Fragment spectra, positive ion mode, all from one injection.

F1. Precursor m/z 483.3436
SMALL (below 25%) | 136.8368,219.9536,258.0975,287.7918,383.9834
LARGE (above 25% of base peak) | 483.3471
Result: Tentative composition C29H48NaO4+. A better scan would help confirm this. Retention 5.2 min.

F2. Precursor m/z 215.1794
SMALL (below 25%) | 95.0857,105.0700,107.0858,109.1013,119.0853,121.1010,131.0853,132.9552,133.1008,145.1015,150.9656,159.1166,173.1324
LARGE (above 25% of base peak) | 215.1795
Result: Tentative composition C16H23+. Estimated probability 0.77. Retention 5.7 min.
Peak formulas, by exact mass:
  215.1795 C16H23+ (precursor)
  173.1324 C13H17+ loss of C3H6
  159.1166 C12H15+ loss of C4H8
  145.1015 C11H13+ loss of C5H10
  133.1008 C10H13+ loss of C6H10
  131.0853 C10H11+ loss of C6H12
  121.1010 C9H13+ loss of C7H10
  119.0853 C9H11+ loss of C7H12
  109.1013 C8H13+ loss of C8H10
  107.0858 C8H11+ loss of C8H12
  105.0700 C8H9+ loss of C8H14
  95.0857 C7H11+ loss of C9H12

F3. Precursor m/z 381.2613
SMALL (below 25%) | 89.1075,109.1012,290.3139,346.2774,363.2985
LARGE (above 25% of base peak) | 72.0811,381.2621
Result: By mass alone: 109.1012 C8H13+, 89.1075 C4H13N2+, 72.0811 C4H10N+. No confident formula. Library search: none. Retention 4.1 min.

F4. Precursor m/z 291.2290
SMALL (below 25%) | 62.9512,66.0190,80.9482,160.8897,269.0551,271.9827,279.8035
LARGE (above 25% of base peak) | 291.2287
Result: Tentative composition C17H32NaO2+. Another ion of the same compound would help confirm this. Retention 6.6 min.

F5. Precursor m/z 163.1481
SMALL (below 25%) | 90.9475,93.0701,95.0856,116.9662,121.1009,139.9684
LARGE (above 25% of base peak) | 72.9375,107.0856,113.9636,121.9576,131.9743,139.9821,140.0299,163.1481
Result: Ion formula C12H19+; adduct and structure open. A better scan would help confirm this. Much of the strong signal is not assigned to this ion. Retention 4.9 min.

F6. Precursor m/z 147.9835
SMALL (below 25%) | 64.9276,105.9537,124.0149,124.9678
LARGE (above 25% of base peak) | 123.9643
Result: Reads as inorganic or metal-containing ion. Estimated probability 0.80. Retention 5.5 min.

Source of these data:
Organism or sample type: Rattus norvegicus
Instrument: Q Exactive
Study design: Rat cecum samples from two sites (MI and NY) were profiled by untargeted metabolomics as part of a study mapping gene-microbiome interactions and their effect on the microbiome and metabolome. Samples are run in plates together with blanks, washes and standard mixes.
Material: cecum
Setting: site NY
Method: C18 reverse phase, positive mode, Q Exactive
Extract: 50% MeOH
Project: CMI - SEED - Cecum Metabolomics
